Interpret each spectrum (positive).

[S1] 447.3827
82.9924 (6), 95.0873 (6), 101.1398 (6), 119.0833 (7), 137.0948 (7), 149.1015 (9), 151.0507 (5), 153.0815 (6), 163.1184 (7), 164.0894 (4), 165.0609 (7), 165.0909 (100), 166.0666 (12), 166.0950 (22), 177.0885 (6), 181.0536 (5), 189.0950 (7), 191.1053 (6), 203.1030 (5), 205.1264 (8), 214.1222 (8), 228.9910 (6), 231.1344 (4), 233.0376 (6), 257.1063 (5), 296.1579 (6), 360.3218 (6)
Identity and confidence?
Tentatively Cc1c(C)c2c(c(C)c1O)CCC(C)(CCCC(C)CCCC(C)CCCC(C)(C)O)O2 or a related isomer (C29H50O3, [M+H]+). Confidence 0.50. RT 6.7 min.
Ranked candidates for C29H50O3 [M+H]+: Cc1c(C)c2c(c(C)c1O)CCC(C)(CCCC(C)CC(O)CC(C)CCCC(C)C)O2, p=0.15; 13-hydroxy-alpha-tocopherol, Cc1c(C)c2c(c(C)c1O)CCC(C)(CCCC(C)CCCC(C)CCCC(C)CO)O2, p=0.10; Cc1c(C)c2c(c(C)c1O)CCC(C)(CCCC(C)CCCC(C)CCCC(C)(C)O)O2, p=0.06; Cc1c(C)c2c(c(C)c1O)CCC(C)(CCCC(C)CCCC(C)CCC(O)C(C)C)O2, p=0.05; not listed, p=0.64
Peak assignments: 165.0909 C10H13O2+

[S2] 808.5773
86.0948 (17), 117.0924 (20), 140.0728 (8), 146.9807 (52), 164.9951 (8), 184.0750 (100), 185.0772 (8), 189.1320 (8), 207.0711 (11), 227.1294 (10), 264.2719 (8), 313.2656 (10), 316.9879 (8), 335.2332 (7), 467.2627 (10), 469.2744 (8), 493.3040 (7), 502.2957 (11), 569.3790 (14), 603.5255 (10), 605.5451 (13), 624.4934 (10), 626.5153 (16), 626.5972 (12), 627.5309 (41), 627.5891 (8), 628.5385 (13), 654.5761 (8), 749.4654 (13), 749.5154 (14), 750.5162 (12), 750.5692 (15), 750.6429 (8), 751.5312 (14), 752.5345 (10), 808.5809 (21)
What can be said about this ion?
Tentative composition C44H84NNaO8P+. A better scan would help confirm this. Confidence 0.76. RT 6.8 min.
Peak assignments: 184.0750 C12H10NO+; 227.1294 C12H19O4+; 469.2744 C25H42O6P+; 493.3040 C26H47NaO5P+; 502.2957 C25H45NO7P+; 628.5385 C35H76NNaO4P+; 750.5162 C41H76NaO8P+•

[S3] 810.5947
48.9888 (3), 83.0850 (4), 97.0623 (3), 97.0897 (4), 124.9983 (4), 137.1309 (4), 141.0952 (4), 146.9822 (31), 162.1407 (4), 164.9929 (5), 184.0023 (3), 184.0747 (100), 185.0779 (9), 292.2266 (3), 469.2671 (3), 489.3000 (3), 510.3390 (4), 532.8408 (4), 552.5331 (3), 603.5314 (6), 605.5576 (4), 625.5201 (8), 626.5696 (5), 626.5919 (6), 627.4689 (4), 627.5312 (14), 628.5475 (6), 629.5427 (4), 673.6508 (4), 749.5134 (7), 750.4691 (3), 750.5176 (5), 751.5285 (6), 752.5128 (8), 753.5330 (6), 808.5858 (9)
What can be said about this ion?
Ion C46H85NO8P+, likely [M+H]+ of C46H84NO8P; structure open. A better scan would help confirm this. Confidence 0.90. RT 6.7 min.
Peak assignments: 184.0747 C5H15NO4P+; 751.5285 C43H76O8P+ loss of C3H9N

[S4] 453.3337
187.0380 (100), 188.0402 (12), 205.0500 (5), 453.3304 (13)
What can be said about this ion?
Tentative composition C28H46NaO3+. Confidence 0.58. RT 7.8 min.
Ranked candidates for C28H46O3 [M+Na]+: Cc1c(O)cc2c(c1C=O)OC(C)(CCCC(C)CCCC(C)CCCC(C)C)CC2, p=0.11; Cc1cc(O)c(C=O)c2c1OC(C)(CCCC(C)CCCC(C)CCCC(C)C)CC2, p=0.10; CC(=O)c1c(O)ccc2c1OC(C)(CCCC(C)CCCC(C)CCCC(C)C)CC2, p=0.06; CC(=O)c1cc2c(cc1O)OC(C)(CCCC(C)CCCC(C)CCCC(C)C)CC2, p=0.04; not listed, p=0.69
Peak assignments: 187.0380 C9H8NaO3+; 453.3304 C28H46NaO3+ precursor

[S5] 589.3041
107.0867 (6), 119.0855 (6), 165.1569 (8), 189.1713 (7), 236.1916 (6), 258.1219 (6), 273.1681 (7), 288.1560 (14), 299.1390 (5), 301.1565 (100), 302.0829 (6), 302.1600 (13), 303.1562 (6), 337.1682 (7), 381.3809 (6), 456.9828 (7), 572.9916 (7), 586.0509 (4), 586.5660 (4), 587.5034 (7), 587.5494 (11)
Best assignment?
Tentative composition C33H41N4O6+. A better scan would help confirm this. Confidence 0.70. RT 6.9 min.
Ranked candidates for C33H40N4O6 [M+H]+: CCC1=C(C)C(=Cc2[nH]c(Cc3[nH]c(C=C4NC(=O)C(C)=C4CC)c(C)c3CCC(=O)O)c(CCC(=O)O)c2C)NC1=O, p=0.18; CCC1=C(C)C(Cc2[nH]c(Cc3[nH]c(CC4=NC(=O)C(C)=C4CC)c(C)c3CCC(=O)O)c(CCC(=O)O)c2C)=NC1=O, p=0.04; CCc1c(CC2=NC(=O)C(CCC(=O)O)=C2C)[nH]c(Cc2[nH]c(CC3=NC(=O)C(CCC(=O)O)=C3C)c(C)c2CC)c1C, p=0.03; not listed, p=0.75
Peak assignments: 119.0855 C9H11+; 189.1713 C8H21N4O+; 288.1560 C12H22N3O5+; 299.1390 C17H19N2O3+; 301.1565 C17H21N2O3+; 302.0829 C19H12NO3+; 303.1562 C13H23N2O6+

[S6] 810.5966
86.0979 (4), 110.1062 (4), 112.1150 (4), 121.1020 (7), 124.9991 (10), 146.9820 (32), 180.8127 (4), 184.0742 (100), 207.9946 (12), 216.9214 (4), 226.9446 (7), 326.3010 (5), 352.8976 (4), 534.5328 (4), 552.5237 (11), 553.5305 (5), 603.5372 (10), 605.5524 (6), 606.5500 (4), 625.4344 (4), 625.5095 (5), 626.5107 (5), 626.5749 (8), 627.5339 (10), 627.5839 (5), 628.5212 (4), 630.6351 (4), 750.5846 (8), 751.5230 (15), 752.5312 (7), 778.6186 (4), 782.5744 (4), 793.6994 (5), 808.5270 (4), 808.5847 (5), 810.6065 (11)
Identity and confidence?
Likely the lipid PC 38:4 (C46H84NO8P, [M+H]+). Confidence 0.76. RT 8.0 min.
Peak assignments: 121.1020 C9H13+; 184.0742 C5H15NO4P+; 603.5372 C39H71O4+; 605.5524 C39H73O4+; 626.5107 C33H73NO7P+; 626.5749 C38H76NO5+; 627.5339 C41H71O4+; 627.5839 C39H80O3P+; 750.5846 C44H81NO6P+ loss of C2H4O2; 782.5744 C44H81NO8P+ loss of C2H4; 810.6065 C46H85NO8P+ precursor

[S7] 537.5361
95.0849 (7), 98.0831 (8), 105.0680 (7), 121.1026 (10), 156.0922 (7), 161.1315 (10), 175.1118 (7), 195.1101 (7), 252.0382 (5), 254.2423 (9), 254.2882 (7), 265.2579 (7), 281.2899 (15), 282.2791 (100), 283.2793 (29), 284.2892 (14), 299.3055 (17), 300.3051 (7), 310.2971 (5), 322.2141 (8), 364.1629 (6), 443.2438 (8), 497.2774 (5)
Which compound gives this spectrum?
Ion C34H69N2O2+, likely [M+H]+ of C34H68N2O2; structure open. A better scan would help confirm this. Confidence 0.87. RT 7.4 min.
Ranked candidates for C34H68N2O2 [M+H]+: N-[2-(hexadecanoylamino)ethyl]hexadecanamide, CCCCCCCCCCCCCCCC(=O)NCCNC(=O)CCCCCCCCCCCCCCC, p=0.41; not listed, p=0.59
Peak assignments: 95.0849 C7H11+; 175.1118 C12H15O+; 282.2791 C18H36NO+; 299.3055 C18H39N2O+

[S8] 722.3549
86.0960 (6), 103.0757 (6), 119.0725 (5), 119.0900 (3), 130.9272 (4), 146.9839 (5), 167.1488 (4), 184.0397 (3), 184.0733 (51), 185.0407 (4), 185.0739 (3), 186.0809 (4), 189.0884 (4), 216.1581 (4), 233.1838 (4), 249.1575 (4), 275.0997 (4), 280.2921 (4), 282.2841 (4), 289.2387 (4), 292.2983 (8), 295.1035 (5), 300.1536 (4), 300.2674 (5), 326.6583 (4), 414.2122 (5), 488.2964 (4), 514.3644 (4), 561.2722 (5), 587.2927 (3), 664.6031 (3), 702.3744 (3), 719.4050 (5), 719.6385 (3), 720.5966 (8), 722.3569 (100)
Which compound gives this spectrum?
Low-mass fragments fit 103.0757 C5H11O2+, 86.0960 C5H12N+. RT 6.9 min.

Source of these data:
Organism or sample type: Mus musculus
Acquired on: impact
Material: feces
Genotype: ApoE knockout
Title: ApoE-Knockout Mice Hypoxia Antibiotics
